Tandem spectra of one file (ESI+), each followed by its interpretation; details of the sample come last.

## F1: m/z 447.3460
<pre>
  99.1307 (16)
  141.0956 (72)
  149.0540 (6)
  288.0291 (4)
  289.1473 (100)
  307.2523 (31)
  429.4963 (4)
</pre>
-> Ion formula probably C28H47O4+. Much of the strong signal is not assigned to this ion. tR 3581 s.

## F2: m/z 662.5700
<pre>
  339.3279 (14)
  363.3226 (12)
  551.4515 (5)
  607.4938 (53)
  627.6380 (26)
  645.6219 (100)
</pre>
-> Ion formula probably C41H76NO5+. Much of the strong signal is not assigned to this ion. tR 3599 s.

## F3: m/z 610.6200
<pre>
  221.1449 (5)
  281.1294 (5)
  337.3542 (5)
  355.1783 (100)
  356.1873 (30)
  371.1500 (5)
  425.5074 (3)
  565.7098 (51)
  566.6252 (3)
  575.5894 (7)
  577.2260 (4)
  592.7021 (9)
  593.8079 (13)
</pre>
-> Likely siloxane background ion. This scan alone may not settle the call. Estimated probability 0.93. tR 3604 s.

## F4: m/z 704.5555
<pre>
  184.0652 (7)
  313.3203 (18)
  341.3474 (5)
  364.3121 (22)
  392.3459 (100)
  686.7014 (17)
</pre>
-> Composition C39H79NO7P+; not identified further. This scan alone may not settle the call. tR 3607 s.

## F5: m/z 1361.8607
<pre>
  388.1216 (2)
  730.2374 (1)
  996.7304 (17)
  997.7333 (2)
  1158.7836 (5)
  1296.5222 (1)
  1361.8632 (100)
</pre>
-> Ion C68H126N2NaO23+, likely [M+Na]+ of C68H126N2O23; structure open. Estimated probability 0.85. tR 3620 s.
Chance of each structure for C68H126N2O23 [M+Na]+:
  Gb4Cer d18:1/24:0, CCCCCCCCCCCCCC=CC(O)C(COC1OC(CO)C(OC2OC(CO)C(OC3OC(CO)C(O)C(OC4OC(CO)C(O)C(O)C4NC(C)=O)C3O)C(O)C2O)C(O)C1O)NC(=O)CCCCCCCCCCCCCCCCCCCCCCC 0.12
  something else 0.88
Assigned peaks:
  m/z 1158.7836 C60H113NNaO18+
  m/z 1361.8632 precursor

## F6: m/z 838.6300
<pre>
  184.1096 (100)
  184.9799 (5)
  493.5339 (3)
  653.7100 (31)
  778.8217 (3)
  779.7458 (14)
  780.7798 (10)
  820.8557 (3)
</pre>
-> Probably PC 40:4, C48H88NO8P, as [M+H]+. Estimated probability 0.71. tR 3623 s.
Assigned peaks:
  m/z 184.1096 C6H19NO3P+

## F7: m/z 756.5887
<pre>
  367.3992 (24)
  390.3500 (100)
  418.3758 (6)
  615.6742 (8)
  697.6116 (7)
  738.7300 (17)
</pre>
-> Composition C43H83NO7P+; not identified further. Likely class: Glycerophospholipids. This scan alone may not settle the call. Estimated probability 0.97. tR 3627 s.

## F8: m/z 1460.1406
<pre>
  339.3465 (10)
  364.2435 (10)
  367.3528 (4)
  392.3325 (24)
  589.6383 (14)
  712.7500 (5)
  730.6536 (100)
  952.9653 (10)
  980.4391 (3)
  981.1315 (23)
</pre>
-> Ion formula probably C82H161N2O14P2+. Another ion of the same compound would help confirm this. Much of the strong signal is not assigned to this ion. tR 3628 s.

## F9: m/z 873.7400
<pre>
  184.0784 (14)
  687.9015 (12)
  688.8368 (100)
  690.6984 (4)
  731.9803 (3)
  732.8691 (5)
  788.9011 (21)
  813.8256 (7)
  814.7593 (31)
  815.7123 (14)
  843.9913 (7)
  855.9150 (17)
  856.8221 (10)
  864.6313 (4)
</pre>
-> Ion formula probably C50H102N2O7P+. Much of the strong signal is not assigned to this ion. tR 3642 s.

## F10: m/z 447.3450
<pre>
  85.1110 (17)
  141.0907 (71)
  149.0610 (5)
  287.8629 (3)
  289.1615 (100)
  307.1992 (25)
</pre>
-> Ion formula probably C28H47O4+. Much of the strong signal is not assigned to this ion. tR 3645 s.

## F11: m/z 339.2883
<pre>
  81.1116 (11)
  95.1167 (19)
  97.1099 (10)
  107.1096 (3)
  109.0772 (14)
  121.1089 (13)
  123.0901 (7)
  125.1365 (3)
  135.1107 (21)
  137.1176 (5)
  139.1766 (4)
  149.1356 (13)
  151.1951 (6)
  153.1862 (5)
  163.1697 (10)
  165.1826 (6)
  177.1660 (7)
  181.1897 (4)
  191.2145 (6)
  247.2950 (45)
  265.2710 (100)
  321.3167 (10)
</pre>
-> Composition C21H39O3+; not identified further. This scan alone may not settle the call. Much of the strong signal is not assigned to this ion. tR 3659 s.

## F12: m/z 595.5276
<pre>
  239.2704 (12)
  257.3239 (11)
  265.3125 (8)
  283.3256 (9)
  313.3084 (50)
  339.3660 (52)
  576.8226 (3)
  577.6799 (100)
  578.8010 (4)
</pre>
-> Ion formula probably C37H71O5+. This scan alone may not settle the call. tR 3669 s.

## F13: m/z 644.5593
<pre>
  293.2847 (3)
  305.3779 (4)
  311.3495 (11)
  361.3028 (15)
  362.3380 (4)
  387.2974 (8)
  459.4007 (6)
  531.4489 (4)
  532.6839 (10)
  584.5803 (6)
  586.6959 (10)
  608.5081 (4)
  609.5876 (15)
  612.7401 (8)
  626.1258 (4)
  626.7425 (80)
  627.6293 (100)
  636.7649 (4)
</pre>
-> Composition C41H74NO4+; not identified further. Another ion of the same compound would help confirm this. tR 3672 s.

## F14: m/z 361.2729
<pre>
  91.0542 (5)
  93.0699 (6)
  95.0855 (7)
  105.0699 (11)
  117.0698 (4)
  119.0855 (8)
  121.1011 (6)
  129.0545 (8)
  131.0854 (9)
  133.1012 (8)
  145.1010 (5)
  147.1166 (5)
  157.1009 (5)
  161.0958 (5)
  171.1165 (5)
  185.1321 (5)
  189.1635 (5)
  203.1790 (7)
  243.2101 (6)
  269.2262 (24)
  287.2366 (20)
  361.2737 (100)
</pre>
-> Probably MG 20:4, C23H38O4, as [M+H-H2O]+. Estimated probability 0.82. tR 3687 s.
Assigned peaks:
  m/z 91.0542 C7H7+
  m/z 93.0699 C7H9+
  m/z 95.0855 C7H11+
  m/z 105.0699 C8H9+
  m/z 117.0698 C9H9+
  m/z 119.0855 C9H11+
  m/z 121.1011 C9H13+
  m/z 129.0545 C6H9O3+
  m/z 131.0854 C10H11+
  m/z 133.1012 C10H13+
  m/z 145.1010 C11H13+
  m/z 147.1166 C11H15+
  m/z 157.1009 C12H13+
  m/z 161.0958 C11H13O+
  m/z 171.1165 C13H15+
  m/z 185.1321 C14H17+
  m/z 189.1635 C14H21+
  m/z 203.1790 C15H23+
  m/z 243.2101 C18H27+
  m/z 269.2262 C20H29+ (C3H8O3 lost)
  m/z 287.2366 C20H31O+ (C3H6O2 lost)
  m/z 361.2737 precursor

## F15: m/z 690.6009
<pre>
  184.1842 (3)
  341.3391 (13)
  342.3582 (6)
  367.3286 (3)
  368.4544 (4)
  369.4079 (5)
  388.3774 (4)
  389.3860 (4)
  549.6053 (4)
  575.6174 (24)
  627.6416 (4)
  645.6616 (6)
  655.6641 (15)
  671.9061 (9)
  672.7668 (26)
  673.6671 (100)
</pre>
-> Composition C43H80NO5+; not identified further. This scan alone may not settle the call. Much of the strong signal is not assigned to this ion. tR 3689 s.

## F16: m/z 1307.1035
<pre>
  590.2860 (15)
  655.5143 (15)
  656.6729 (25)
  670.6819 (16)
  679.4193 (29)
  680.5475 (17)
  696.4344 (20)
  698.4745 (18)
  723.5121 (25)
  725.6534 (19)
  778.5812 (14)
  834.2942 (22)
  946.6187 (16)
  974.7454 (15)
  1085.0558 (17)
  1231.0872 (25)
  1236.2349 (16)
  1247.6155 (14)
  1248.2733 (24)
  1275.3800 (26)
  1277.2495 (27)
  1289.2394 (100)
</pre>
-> Ion formula probably C82H148NO10+. Another ion of the same compound would help confirm this. Much of the strong signal is not assigned to this ion. tR 3691 s.

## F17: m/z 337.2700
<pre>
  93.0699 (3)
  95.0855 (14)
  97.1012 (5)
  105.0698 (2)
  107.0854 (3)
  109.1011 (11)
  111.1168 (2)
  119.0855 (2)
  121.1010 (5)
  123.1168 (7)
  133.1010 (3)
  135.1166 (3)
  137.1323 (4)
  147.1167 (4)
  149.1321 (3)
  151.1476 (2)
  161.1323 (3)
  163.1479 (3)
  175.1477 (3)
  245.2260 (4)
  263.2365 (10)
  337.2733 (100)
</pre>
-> Probably MG 18:2, C21H38O4, as [M+H-H2O]+. Estimated probability 0.72. tR 3705 s.
Assigned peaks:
  m/z 93.0699 C7H9+
  m/z 95.0855 C7H11+
  m/z 97.1012 C7H13+
  m/z 105.0698 C8H9+
  m/z 107.0854 C8H11+
  m/z 109.1011 C8H13+
  m/z 111.1168 C8H15+
  m/z 119.0855 C9H11+
  m/z 121.1010 C9H13+
  m/z 123.1168 C9H15+
  m/z 133.1010 C10H13+
  m/z 135.1166 C10H15+
  m/z 137.1323 C10H17+
  m/z 147.1167 C11H15+
  m/z 149.1321 C11H17+
  m/z 151.1476 C11H19+
  m/z 161.1323 C12H17+
  m/z 163.1479 C12H19+
  m/z 175.1477 C13H19+
  m/z 245.2260 C18H29+ (C3H8O3 lost)
  m/z 263.2365 C18H31O+ (C3H6O2 lost)
  m/z 337.2733 precursor

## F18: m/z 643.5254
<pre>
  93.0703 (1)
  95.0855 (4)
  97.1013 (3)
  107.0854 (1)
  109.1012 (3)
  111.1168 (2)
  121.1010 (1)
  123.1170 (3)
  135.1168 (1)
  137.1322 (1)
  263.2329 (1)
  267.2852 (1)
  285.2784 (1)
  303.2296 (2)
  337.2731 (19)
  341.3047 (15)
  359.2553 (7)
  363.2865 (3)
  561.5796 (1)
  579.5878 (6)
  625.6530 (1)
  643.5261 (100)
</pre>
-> Ion formula probably C39H72NaO5+. tR 3705 s.
Assigned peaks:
  m/z 93.0703 C7H9+
  m/z 95.0855 C7H11+
  m/z 97.1013 C7H13+
  m/z 107.0854 C8H11+
  m/z 109.1012 C8H13+
  m/z 111.1168 C8H15+
  m/z 121.1010 C9H13+
  m/z 123.1170 C9H15+
  m/z 135.1168 C10H15+
  m/z 137.1322 C10H17+
  m/z 263.2329 C16H32NaO+
  m/z 285.2784 C18H37O2+
  m/z 341.3047 C21H41O3+
  m/z 359.2553 C21H36NaO3+
  m/z 643.5261 precursor

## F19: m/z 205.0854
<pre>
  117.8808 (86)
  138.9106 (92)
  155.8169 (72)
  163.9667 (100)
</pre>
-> Ion formula probably C12H13O3+. tR 3709 s.

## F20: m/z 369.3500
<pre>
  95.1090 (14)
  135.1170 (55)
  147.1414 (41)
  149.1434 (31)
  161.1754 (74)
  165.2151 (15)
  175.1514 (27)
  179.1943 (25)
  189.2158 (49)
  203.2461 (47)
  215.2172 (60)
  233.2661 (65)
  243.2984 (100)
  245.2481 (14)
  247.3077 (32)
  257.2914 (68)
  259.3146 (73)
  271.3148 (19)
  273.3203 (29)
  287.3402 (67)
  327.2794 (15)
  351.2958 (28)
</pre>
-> Ion formula probably C27H45+. This scan alone may not settle the call. Much of the strong signal is not assigned to this ion. tR 3716 s.

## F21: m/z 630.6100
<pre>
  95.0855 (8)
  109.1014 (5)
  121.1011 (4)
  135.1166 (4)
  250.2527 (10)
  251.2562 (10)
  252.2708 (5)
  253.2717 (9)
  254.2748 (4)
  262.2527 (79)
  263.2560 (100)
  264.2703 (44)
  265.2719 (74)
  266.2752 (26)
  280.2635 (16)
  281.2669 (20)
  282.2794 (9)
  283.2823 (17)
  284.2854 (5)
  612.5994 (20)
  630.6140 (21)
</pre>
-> Neutral losses: H2O to 612.5994. By mass alone: 109.1014 C8H13+, 95.0855 C7H11+. tR 3721 s.

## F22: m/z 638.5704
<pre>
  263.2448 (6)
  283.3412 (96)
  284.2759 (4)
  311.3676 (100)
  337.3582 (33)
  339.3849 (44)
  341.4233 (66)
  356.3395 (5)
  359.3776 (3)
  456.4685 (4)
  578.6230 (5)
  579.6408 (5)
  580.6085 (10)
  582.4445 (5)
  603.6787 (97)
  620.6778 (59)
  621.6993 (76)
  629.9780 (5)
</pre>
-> Ion formula probably C39H76NO5+. tR 3736 s.

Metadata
Organism or sample type: Mus musculus; MERS coronavirus
Instrument: LTQ Orbitrap Velos
Study design: Lipidomics of lungs from hDPP4 transgenic mice infected with mouse-adapted icMERS-CoV at two doses, compared with mock-infected controls, sampled on days 2, 4 and 7. The study is part of a multi-omics compendium of host responses to viral infection.
Material: lung
Dose: 5x10^6 pfu
Treatment: icMERS-CoV MA1 infection, 5x10^6 pfu
Method: lipidomics LC-MS/MS positive mode, LTQ Orbitrap Velos, HSS T3
Time: day 4
Strain: C57BL/6J-hDPP4
Title: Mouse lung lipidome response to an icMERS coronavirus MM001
